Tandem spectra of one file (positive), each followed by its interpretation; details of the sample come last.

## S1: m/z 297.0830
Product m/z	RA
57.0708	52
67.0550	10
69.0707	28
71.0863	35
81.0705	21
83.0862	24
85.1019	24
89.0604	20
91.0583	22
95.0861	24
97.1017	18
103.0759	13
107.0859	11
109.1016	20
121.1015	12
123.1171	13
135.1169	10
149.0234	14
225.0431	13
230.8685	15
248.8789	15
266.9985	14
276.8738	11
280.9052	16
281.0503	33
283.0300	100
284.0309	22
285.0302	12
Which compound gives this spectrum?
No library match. Formula: undetermined. By mass alone: 107.0859 C8H11+, 103.0759 C5H11O2+, 95.0861 C7H11+, 89.0604 C4H9O2+, 85.1019 C6H13+, 83.0862 C6H11+, 81.0705 C6H9+, 71.0863 C5H11+, 69.0707 C5H9+, 67.0550 C5H7+. Retention time: 14.3 min.

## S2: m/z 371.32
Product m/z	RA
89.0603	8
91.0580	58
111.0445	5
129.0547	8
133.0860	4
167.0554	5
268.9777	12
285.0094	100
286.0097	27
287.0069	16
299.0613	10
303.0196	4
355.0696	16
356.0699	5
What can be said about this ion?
Reads as siloxane background ion. Estimated probability 0.95. Retention time: 14.3 min.

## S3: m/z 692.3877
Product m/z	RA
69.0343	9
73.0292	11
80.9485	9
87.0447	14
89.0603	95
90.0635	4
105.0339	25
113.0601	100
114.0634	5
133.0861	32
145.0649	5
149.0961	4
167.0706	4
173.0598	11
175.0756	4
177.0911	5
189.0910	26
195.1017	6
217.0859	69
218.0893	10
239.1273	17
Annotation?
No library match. Formula: undetermined. By mass alone: 113.0601 C6H9O2+, 89.0603 C4H9O2+, 87.0447 C4H7O2+, 73.0292 C3H5O2+, 69.0343 C4H5O+. Retention time: 14.3 min.

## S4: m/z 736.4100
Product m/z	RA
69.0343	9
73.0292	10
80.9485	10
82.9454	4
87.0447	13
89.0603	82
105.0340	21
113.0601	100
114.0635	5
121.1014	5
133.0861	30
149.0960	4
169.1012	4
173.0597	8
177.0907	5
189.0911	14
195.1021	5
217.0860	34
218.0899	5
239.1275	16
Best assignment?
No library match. Formula: undetermined. By mass alone: 121.1014 C9H13+, 113.0601 C6H9O2+, 89.0603 C4H9O2+, 87.0447 C4H7O2+, 73.0292 C3H5O2+, 69.0343 C4H5O+. Retention time: 14.3 min.

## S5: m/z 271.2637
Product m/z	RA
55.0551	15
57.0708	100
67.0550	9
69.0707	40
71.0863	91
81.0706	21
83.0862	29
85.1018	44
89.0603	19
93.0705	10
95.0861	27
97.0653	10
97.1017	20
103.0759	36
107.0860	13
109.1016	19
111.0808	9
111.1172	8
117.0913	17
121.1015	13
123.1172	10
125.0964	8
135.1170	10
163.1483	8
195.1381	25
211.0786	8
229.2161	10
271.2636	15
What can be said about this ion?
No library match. Formula: undetermined. By mass alone: 117.0913 C6H13O2+, 111.1172 C8H15+, 103.0759 C5H11O2+, 97.1017 C7H13+, 89.0603 C4H9O2+, 85.1018 C6H13+, 83.0862 C6H11+, 71.0863 C5H11+, 69.0707 C5H9+, 67.0550 C5H7+. Retention time: 14.4 min.

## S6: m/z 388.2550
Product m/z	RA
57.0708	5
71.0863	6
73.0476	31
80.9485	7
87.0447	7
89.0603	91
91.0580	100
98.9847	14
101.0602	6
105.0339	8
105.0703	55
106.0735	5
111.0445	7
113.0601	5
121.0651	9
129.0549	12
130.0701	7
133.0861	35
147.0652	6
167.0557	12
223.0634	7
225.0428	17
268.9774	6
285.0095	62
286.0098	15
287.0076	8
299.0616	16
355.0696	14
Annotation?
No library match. Formula: undetermined. By mass alone: 129.0549 C6H9O3+, 121.0651 C8H9O+, 113.0601 C6H9O2+, 111.0445 C6H7O2+, 105.0703 C8H9+, 101.0602 C5H9O2+, 89.0603 C4H9O2+, 87.0447 C4H7O2+, 71.0863 C5H11+. Retention time: 14.3 min.

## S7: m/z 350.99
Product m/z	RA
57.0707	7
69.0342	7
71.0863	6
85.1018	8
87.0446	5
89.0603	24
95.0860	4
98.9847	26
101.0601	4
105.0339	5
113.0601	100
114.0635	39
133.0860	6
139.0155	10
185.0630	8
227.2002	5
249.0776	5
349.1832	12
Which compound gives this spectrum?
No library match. Formula: undetermined. By mass alone: 113.0601 C6H9O2+, 89.0603 C4H9O2+, 85.1018 C6H13+, 71.0863 C5H11+, 69.0342 C4H5O+. Retention time: 14.4 min.

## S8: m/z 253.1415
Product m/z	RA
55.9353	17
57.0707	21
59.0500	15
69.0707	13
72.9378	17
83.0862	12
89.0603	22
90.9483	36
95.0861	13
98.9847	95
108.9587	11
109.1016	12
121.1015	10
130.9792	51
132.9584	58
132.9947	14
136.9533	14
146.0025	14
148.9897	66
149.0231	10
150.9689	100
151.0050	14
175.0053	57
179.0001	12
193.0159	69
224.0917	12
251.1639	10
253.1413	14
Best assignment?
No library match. Formula: undetermined. By mass alone: 109.1016 C8H13+, 95.0861 C7H11+, 89.0603 C4H9O2+, 83.0862 C6H11+, 69.0707 C5H9+, 59.0500 C3H7O+. Retention time: 14.3 min.

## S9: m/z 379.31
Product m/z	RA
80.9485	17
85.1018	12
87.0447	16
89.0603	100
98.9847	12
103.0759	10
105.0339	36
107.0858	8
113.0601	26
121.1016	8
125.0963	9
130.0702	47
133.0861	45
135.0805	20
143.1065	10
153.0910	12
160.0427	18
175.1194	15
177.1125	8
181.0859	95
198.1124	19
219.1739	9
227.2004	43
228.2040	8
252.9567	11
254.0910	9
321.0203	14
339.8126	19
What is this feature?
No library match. Formula: undetermined. By mass alone: 125.0963 C8H13O+, 121.1016 C9H13+, 113.0601 C6H9O2+, 107.0858 C8H11+, 103.0759 C5H11O2+, 89.0603 C4H9O2+, 87.0447 C4H7O2+, 85.1018 C6H13+. Retention time: 14.3 min.

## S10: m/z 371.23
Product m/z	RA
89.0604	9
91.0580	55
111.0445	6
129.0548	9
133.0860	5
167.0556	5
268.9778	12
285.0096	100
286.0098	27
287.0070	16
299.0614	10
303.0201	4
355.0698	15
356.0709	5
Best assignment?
Reads as siloxane background ion. Estimated probability 0.95. Retention time: 14.3 min.

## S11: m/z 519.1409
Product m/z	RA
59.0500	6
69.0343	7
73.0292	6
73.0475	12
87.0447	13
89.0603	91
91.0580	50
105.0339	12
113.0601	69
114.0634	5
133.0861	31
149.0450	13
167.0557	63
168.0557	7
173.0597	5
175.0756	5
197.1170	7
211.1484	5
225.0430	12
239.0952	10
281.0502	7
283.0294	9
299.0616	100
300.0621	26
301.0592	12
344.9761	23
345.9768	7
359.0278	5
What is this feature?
Reads as metal adduct ion. Estimated probability 0.79. Retention time: 14.4 min.

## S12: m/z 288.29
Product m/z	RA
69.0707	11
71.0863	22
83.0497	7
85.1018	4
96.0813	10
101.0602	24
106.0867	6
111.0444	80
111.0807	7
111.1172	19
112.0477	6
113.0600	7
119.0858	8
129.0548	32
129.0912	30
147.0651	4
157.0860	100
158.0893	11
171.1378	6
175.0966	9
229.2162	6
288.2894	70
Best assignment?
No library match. Formula: undetermined. By mass alone: 106.0867 C4H12NO2+, 83.0497 C5H7O+, 71.0863 C5H11+, 69.0707 C5H9+. Retention time: 14.4 min.

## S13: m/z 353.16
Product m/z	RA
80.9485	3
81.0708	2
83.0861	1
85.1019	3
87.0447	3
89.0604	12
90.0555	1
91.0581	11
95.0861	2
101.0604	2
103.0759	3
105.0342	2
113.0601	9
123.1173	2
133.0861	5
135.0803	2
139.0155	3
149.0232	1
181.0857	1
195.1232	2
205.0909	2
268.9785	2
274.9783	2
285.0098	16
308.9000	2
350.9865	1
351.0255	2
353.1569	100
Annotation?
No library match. Formula: undetermined. By mass alone: 123.1173 C9H15+, 113.0601 C6H9O2+, 103.0759 C5H11O2+, 101.0604 C5H9O2+, 95.0861 C7H11+, 90.0555 C3H8NO2+, 89.0604 C4H9O2+, 87.0447 C4H7O2+, 85.1019 C6H13+, 83.0861 C6H11+, 81.0708 C6H9+. Retention time: 14.3 min.

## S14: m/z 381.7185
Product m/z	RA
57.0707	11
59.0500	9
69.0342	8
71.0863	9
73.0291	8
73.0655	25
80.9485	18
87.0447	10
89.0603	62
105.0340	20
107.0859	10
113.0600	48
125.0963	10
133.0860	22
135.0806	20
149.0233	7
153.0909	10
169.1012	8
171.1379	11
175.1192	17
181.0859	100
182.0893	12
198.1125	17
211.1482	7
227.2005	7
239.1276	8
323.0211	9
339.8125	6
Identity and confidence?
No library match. Formula: undetermined. By mass alone: 125.0963 C8H13O+, 113.0600 C6H9O2+, 107.0859 C8H11+, 89.0603 C4H9O2+, 87.0447 C4H7O2+, 73.0655 C4H9O+, 73.0291 C3H5O2+, 71.0863 C5H11+, 69.0342 C4H5O+, 59.0500 C3H7O+, 57.0707 C4H9+. Retention time: 14.4 min.

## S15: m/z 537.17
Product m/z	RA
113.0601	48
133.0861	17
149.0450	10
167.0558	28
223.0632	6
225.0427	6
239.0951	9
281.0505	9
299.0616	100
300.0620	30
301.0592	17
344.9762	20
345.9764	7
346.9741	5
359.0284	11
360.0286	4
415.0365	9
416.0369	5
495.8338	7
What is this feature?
Reads as siloxane background ion. Estimated probability 0.95. Retention time: 14.4 min.

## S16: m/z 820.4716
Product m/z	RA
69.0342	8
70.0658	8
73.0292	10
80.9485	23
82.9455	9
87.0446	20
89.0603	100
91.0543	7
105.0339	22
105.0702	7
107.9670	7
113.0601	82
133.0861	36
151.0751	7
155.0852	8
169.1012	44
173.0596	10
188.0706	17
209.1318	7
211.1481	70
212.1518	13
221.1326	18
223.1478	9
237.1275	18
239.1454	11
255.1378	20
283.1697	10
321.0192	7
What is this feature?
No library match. Formula: undetermined. By mass alone: 113.0601 C6H9O2+, 105.0702 C8H9+, 91.0543 C7H7+, 89.0603 C4H9O2+, 87.0446 C4H7O2+, 73.0292 C3H5O2+, 70.0658 C4H8N+, 69.0342 C4H5O+. Retention time: 14.4 min.

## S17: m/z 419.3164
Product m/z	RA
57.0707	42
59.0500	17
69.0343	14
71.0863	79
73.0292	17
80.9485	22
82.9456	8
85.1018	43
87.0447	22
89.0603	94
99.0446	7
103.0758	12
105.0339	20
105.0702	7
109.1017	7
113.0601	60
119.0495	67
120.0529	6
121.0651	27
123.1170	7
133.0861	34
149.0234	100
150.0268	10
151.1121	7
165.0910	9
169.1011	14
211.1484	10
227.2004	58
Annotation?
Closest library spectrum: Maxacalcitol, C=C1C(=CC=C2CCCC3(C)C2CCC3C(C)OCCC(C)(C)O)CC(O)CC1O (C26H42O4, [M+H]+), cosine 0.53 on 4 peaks; too weak to name it. Formula: undetermined. By mass alone: 151.1121 C10H15O+, 123.1170 C9H15+, 121.0651 C8H9O+, 113.0601 C6H9O2+, 109.1017 C8H13+, 105.0702 C8H9+, 103.0758 C5H11O2+, 99.0446 C5H7O2+, 89.0603 C4H9O2+, 87.0447 C4H7O2+, 85.1018 C6H13+, 73.0292 C3H5O2+, 71.0863 C5H11+, 69.0343 C4H5O+, 59.0500 C3H7O+. Retention time: 14.4 min.

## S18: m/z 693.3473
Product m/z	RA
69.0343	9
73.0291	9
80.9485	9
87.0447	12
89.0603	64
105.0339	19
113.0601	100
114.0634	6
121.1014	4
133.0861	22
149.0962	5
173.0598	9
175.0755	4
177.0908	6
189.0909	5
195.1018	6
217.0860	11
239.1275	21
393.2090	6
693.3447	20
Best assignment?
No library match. Formula: undetermined. By mass alone: 113.0601 C6H9O2+, 89.0603 C4H9O2+, 87.0447 C4H7O2+, 73.0291 C3H5O2+, 69.0343 C4H5O+. Retention time: 14.4 min.

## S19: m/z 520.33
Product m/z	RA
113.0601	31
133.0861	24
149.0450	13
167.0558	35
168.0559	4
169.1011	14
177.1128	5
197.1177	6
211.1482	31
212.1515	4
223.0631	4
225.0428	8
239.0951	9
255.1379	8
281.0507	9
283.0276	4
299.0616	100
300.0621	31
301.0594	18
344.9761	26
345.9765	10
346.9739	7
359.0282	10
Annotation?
Reads as siloxane background ion. Estimated probability 0.95. Retention time: 14.3 min.

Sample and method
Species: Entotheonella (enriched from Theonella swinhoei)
Mass spectrometer: Q Exactive
Data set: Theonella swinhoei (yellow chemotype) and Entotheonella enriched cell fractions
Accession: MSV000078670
